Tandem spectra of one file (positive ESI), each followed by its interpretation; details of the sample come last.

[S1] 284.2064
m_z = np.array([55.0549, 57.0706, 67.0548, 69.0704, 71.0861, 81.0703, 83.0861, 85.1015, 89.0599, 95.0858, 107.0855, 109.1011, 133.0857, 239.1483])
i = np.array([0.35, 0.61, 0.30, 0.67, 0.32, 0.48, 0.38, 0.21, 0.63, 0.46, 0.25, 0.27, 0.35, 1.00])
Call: Ion C12H30NO6+, likely [M+NH4]+ of C12H26O6; structure open. (p = 0.83). Eluted at 123 s.
Fragment ions: m/z 55.0549 C4H7+; m/z 57.0706 C4H9+; m/z 67.0548 C5H7+; m/z 69.0704 C5H9+; m/z 71.0861 C5H11+; m/z 81.0703 C6H9+; m/z 83.0861 C6H11+; m/z 85.1015 C6H13+; m/z 89.0599 C4H9O2+; m/z 95.0858 C7H11+; m/z 107.0855 C8H11+; m/z 109.1011 C8H13+; m/z 133.0857 C6H13O3+; m/z 239.1483 C10H23O6+ (C2H7N lost)
Candidates for C12H26O6 [M+NH4]+, with the chance of each: 3,6,9,12,15-Pentaoxaheptadecan-1-ol, CCOCCOCCOCCOCCOCCO, p=0.10; not listed, p=0.90

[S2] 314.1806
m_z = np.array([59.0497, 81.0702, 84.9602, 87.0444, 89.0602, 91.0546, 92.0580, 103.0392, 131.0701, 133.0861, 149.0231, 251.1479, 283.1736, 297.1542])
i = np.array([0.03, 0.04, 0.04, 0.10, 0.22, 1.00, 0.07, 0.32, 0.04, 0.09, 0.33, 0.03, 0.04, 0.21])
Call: Probably not a sample metabolite as such: magnesium adduct ion, MgC12H26N4O4+. (p = 0.51). Eluted at 130 s.

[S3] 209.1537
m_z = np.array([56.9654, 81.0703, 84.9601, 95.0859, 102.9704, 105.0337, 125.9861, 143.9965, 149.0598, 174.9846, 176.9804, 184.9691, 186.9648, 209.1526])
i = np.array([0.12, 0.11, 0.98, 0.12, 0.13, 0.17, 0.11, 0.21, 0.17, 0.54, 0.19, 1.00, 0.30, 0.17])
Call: Best ion formula, uncertain: C13H21O2+. The call may need more than this one scan. Some main peaks are unassigned, so the spectrum may be mixed. Eluted at 131 s.

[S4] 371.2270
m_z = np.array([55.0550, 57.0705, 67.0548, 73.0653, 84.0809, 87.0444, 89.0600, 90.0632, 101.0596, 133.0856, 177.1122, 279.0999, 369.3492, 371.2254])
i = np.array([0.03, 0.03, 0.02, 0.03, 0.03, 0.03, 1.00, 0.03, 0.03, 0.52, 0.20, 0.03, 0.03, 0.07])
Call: Likely Octaethylene glycol, OCCOCCOCCOCCOCCOCCOCCOCCO (C16H34O9, [M+H]+). (p = 0.89). Eluted at 135 s.
Fragment ions: m/z 89.0600 C4H9O2+ from *CCOCCO; m/z 133.0856 C6H13O3+ from *CCOCCOCCO; m/z 177.1122 C8H17O4+ from *CCOCCOCCOCCO; m/z 371.2254 C16H35O9+ (precursor)
Candidates for C16H34O9 [M+H]+, with the chance of each: Octaethylene glycol, OCCOCCOCCOCCOCCOCCOCCOCCO, p=0.89; not listed, p=0.11

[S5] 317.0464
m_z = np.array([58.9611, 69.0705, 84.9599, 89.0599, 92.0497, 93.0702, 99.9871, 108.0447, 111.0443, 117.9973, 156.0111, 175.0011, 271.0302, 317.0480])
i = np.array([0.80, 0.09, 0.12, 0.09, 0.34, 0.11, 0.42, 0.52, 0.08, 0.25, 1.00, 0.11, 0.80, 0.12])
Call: By mass alone: 111.0443 C6H7O2+, 108.0447 C6H6NO+, 93.0702 C7H9+, 92.0497 C6H6N+, 89.0599 C4H9O2+, 69.0705 C5H9+. No confident formula. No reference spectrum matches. Eluted at 142 s.

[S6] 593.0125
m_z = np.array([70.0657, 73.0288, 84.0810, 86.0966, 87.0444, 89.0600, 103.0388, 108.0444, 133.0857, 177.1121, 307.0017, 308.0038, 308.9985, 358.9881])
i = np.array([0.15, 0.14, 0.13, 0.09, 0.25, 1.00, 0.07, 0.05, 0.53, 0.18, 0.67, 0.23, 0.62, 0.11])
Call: By mass alone: 133.0857 C6H13O3+, 103.0388 C4H7O3+, 89.0600 C4H9O2+, 87.0444 C4H7O2+, 86.0966 C5H12N+, 84.0810 C5H10N+, 73.0288 C3H5O2+, 70.0657 C4H8N+. No confident formula. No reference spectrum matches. Eluted at 145 s.

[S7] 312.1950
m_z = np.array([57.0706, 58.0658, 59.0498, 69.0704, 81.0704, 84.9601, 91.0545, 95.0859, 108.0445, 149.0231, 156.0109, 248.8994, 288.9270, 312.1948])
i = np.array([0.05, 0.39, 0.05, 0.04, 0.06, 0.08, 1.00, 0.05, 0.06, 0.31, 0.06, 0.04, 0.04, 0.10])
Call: Best ion formula, uncertain: C20H26NO2+. (p = 0.61). Eluted at 147 s.
Fragment ions: m/z 57.0706 C4H9+; m/z 58.0658 C3H8N+; m/z 59.0498 C3H7O+; m/z 81.0704 C6H9+; m/z 91.0545 C7H7+; m/z 95.0859 C7H11+; m/z 108.0445 C6H6NO+; m/z 312.1948 C20H26NO2+ (precursor)

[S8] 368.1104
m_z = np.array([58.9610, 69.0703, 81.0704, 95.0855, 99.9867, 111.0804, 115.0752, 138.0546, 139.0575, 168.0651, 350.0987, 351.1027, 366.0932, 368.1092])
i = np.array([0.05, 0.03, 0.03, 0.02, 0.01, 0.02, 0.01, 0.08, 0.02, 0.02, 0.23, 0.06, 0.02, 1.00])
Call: By mass alone: 115.0752 C6H11O2+, 111.0804 C7H11O+, 95.0855 C7H11+, 81.0704 C6H9+, 69.0703 C5H9+. Candidate ion formulas, none certain: C15H23KNO7+ 0.48; C18H19NNaO6+ 0.24. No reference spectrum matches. Eluted at 149 s.

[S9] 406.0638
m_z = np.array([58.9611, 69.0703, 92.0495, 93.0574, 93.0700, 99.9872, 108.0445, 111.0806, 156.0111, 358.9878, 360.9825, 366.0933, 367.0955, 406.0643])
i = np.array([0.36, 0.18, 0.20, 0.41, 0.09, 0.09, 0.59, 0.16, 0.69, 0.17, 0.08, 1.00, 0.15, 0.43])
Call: Best ion formula, uncertain: C16H16N5O4S2+. (p = 0.58). Eluted at 150 s.
Fragment ions: m/z 69.0703 C5H9+; m/z 92.0495 C6H6N+; m/z 93.0574 C6H7N+•; m/z 93.0700 C7H9+; m/z 108.0445 C6H6NO+; m/z 111.0806 C7H11O+; m/z 156.0111 C6H6NO2S+; m/z 406.0643 C16H16N5O4S2+ (precursor)
Candidates for C16H15N5O4S2 [M+H]+, with the chance of each: Nc1ccc(S(=O)(=O)Nc2ccc(S(=O)(=O)Nc3ncccn3)cc2)cc1, p=0.31; not listed, p=0.69

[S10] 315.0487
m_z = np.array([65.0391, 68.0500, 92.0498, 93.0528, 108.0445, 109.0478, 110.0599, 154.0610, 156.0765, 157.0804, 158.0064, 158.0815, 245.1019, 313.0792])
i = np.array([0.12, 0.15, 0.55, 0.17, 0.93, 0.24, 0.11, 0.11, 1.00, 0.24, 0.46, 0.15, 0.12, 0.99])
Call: By mass alone: 158.0815 C7H12NO3+, 156.0765 C6H10N3O2+, 154.0610 C6H8N3O2+, 110.0599 C6H8NO+, 108.0445 C6H6NO+, 92.0498 C6H6N+, 68.0500 C4H6N+, 65.0391 C5H5+. No confident formula. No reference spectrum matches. Eluted at 151 s.

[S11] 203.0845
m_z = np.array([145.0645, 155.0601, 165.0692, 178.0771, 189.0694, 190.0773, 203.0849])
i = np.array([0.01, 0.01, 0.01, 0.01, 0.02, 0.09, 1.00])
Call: Best ion formula, uncertain: C16H11+. May be an in-source fragment. (p = 0.89). Eluted at 154 s.
Fragment ions: m/z 165.0692 C13H9+ (C3H2 lost); m/z 178.0771 C14H10+•; m/z 189.0694 C15H9+ (CH2 lost); m/z 190.0773 C15H10+•; m/z 203.0849 C16H11+ (precursor)

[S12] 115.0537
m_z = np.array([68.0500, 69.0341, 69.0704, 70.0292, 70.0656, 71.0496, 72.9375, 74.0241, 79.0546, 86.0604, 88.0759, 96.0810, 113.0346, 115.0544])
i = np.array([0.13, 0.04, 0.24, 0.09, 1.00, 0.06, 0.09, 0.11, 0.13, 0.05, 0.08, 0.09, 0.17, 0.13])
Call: By mass alone: 79.0546 C6H7+. No confident formula. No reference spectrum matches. Eluted at 155 s.

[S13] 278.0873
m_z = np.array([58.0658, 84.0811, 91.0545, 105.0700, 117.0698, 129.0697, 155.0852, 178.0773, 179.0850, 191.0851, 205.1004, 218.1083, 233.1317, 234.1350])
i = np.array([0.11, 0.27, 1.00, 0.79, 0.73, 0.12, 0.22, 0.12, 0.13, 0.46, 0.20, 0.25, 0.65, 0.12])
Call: By mass alone: 84.0811 C5H10N+, 58.0658 C3H8N+. Candidate ion formulas, none certain: C10H16NO8+ 0.35. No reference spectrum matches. Eluted at 156 s.

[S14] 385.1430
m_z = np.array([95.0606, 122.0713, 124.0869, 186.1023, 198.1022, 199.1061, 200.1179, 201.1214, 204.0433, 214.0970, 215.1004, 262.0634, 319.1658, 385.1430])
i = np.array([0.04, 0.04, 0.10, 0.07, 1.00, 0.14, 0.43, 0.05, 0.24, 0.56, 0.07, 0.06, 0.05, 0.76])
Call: Ion C18H21N6O2S+, likely [M+H]+ of C18H20N6O2S; structure open. (p = 0.97). Eluted at 156 s.
Fragment ions: m/z 95.0606 C5H7N2+; m/z 122.0713 C6H8N3+; m/z 124.0869 C6H10N3+; m/z 186.1023 C11H12N3+; m/z 200.1179 C12H14N3+; m/z 214.0970 C12H12N3O+; m/z 319.1658 C18H19N6+ (H2O2S lost); m/z 385.1430 C18H21N6O2S+ (precursor)
Candidates for C18H20N6O2S [M+H]+, with the chance of each: Cc1cc(C)nc(Nc2ccc(S(=O)(=O)Nc3nc(C)cc(C)n3)cc2)n1 (in silico), p=0.23; not listed, p=0.77

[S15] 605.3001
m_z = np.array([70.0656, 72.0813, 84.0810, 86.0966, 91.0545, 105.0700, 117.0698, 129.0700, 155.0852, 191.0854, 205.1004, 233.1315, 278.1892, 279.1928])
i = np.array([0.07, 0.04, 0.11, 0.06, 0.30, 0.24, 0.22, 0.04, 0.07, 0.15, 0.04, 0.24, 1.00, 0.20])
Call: By mass alone: 155.0852 C12H11+, 117.0698 C9H9+, 105.0700 C8H9+, 91.0545 C7H7+, 86.0966 C5H12N+, 84.0810 C5H10N+, 70.0656 C4H8N+. No confident formula. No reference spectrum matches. Eluted at 159 s.

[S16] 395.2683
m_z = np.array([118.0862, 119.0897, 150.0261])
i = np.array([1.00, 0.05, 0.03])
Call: By mass alone: 118.0862 C5H12NO2+. Candidate ion formulas, none certain: C25H35N2O2+ 0.49. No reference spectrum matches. Eluted at 160 s.

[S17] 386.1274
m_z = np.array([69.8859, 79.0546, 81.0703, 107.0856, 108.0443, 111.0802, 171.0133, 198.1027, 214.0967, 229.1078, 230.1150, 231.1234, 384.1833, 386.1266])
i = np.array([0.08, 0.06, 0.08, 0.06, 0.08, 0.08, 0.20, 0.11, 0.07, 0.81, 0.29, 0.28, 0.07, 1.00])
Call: Best ion formula, uncertain: C18H20N5O3S+. (p = 0.66). Eluted at 161 s.
Fragment ions: m/z 79.0546 C6H7+; m/z 81.0703 C6H9+; m/z 107.0856 C8H11+; m/z 108.0443 C6H6NO+; m/z 111.0802 C7H11O+; m/z 229.1078 C12H13N4O+; m/z 231.1234 C12H15N4O+; m/z 386.1266 C18H20N5O3S+ (precursor)

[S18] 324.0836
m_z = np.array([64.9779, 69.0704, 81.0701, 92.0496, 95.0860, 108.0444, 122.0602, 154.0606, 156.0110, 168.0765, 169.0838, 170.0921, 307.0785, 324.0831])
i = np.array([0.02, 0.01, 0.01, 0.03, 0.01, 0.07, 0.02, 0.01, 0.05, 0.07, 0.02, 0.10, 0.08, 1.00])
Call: By mass alone: 170.0921 C7H12N3O2+, 168.0765 C7H10N3O2+, 154.0606 C6H8N3O2+, 122.0602 C7H8NO+, 108.0444 C6H6NO+, 95.0860 C7H11+, 92.0496 C6H6N+, 81.0701 C6H9+, 69.0704 C5H9+. No confident formula. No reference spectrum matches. Eluted at 161 s.

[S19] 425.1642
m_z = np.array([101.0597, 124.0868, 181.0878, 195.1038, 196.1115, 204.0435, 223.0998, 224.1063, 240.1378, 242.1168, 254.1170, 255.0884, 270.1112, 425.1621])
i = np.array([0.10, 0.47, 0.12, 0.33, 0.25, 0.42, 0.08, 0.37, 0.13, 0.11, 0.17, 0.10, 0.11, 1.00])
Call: Candidate ion formulas, none certain: C22H25N4O3S+ 0.53. The first would be C22H24N4O3S as [M+H]+. Assuming C22H25N4O3S+: peaks explained: 255.0884 C13H11N4O2+, 254.1170 C16H16NO2+, 242.1168 C15H16NO2+, 124.0868 C6H10N3+, 101.0597 C5H9O2+. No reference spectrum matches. Eluted at 163 s.

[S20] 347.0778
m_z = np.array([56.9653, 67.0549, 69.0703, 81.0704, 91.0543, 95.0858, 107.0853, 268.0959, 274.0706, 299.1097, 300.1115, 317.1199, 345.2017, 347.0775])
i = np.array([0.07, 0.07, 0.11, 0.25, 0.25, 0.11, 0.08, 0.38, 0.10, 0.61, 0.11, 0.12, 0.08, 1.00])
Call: By mass alone: 107.0853 C8H11+, 95.0858 C7H11+, 91.0543 C7H7+, 81.0704 C6H9+, 69.0703 C5H9+. No confident formula. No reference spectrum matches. Eluted at 163 s.

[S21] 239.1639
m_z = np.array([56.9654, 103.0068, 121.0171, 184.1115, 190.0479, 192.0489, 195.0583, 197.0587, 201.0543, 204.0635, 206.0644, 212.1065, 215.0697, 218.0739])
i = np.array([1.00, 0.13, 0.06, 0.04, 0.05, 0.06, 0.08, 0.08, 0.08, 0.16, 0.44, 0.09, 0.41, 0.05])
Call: The ion is C14H23O3+. A better scan would help confirm this. Some main peaks are unassigned, so the spectrum may be mixed. Eluted at 167 s.

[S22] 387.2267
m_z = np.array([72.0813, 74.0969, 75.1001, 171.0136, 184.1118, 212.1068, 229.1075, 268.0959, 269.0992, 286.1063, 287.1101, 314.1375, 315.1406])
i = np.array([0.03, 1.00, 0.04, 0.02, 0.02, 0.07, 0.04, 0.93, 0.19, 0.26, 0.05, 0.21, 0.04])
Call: Ion C22H31N2O4+, likely [M+H]+ of C22H30N2O4; structure open. (p = 0.90). Eluted at 170 s.
Fragment ions: m/z 74.0969 C4H12N+; m/z 212.1068 C14H14NO+; m/z 286.1063 C16H16NO4+; m/z 314.1375 C18H20NO4+ (C4H11N lost)

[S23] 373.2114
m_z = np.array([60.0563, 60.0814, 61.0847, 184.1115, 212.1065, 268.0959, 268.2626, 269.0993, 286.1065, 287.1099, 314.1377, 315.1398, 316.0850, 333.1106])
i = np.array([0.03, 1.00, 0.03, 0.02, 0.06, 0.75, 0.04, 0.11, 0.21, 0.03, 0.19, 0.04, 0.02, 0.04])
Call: Precursor loses C3H9N to 314.1377. By mass alone: 60.0814 C3H10N+. Candidate ion formulas, none certain: C21H29N2O4+ 0.26. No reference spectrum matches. Eluted at 170 s.

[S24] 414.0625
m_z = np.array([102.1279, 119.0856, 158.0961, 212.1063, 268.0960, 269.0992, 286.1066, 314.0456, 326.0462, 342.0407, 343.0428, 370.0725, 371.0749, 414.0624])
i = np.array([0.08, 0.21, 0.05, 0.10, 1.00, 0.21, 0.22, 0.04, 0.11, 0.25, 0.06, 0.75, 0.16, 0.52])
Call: Precursor loses CO2 to 370.0725. By mass alone: 119.0856 C9H11+, 102.1279 C6H16N+. No confident formula. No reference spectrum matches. Eluted at 170 s.

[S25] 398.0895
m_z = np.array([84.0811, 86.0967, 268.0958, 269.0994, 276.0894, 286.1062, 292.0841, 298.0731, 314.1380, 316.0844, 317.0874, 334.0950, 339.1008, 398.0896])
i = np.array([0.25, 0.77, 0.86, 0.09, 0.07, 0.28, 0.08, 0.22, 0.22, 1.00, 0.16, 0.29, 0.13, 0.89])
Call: By mass alone: 86.0967 C5H12N+, 84.0811 C5H10N+. No confident formula. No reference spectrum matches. Eluted at 171 s.

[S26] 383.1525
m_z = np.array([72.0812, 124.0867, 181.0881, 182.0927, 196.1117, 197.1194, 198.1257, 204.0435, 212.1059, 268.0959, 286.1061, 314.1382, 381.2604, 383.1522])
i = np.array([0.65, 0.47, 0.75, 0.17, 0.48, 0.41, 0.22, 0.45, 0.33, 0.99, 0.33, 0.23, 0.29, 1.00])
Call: By mass alone: 124.0867 C6H10N3+, 72.0812 C4H10N+. No confident formula. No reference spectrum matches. Eluted at 172 s.

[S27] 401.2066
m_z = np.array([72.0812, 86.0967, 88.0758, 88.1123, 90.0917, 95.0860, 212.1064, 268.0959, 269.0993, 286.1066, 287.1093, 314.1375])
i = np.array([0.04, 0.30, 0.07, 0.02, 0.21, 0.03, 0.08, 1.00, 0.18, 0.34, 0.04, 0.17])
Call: Candidate ion formulas, none certain: C22H29N2O5+ 0.69. The first would be C22H28N2O5 as [M+H]+. Assuming C22H29N2O5+: peaks explained: 314.1375 C18H20NO4+, 286.1066 C16H16NO4+, 268.0959 C16H14NO3+, 212.1064 C14H14NO+, 90.0917 C4H12NO+, 88.0758 C4H10NO+, 86.0967 C5H12N+, 72.0812 C4H10N+. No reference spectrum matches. Eluted at 172 s.

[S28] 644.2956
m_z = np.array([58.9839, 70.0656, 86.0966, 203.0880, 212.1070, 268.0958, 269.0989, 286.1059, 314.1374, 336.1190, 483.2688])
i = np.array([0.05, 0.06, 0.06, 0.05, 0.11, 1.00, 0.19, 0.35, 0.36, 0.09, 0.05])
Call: Likely Coumarin 314, CCOC(=O)c1cc2cc3c4c(c2oc1=O)CCCN4CCC3 (C18H19NO4, [2M+NH4]+). Another ion of the same compound would help confirm this. (p = 0.81). Eluted at 172 s.
Fragment ions: m/z 70.0656 C4H8N+; m/z 86.0966 C5H12N+; m/z 212.1070 C14H14NO+; m/z 268.0958 C16H14NO3+ from *C(=O)c1cc2cc3c4c(c2oc1=O)CCCN4CCC3; m/z 286.1059 C13H18O7+•; m/z 314.1374 C18H20NO4+; m/z 336.1190 C15H18N3O6+

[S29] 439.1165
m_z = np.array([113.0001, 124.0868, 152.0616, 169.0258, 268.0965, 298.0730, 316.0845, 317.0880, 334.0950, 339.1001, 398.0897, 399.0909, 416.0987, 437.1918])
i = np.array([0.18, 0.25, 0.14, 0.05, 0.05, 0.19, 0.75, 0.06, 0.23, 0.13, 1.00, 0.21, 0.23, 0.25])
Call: By mass alone: 124.0868 C6H10N3+. Candidate ion formulas, none certain: C22H20ClN4O4+ 0.09. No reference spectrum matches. Eluted at 172 s.

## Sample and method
Acquired on: Q Exactive Plus
Preparation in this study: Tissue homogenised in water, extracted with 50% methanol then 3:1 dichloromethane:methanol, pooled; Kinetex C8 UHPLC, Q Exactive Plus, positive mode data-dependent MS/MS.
Run type: pooled QC
Method: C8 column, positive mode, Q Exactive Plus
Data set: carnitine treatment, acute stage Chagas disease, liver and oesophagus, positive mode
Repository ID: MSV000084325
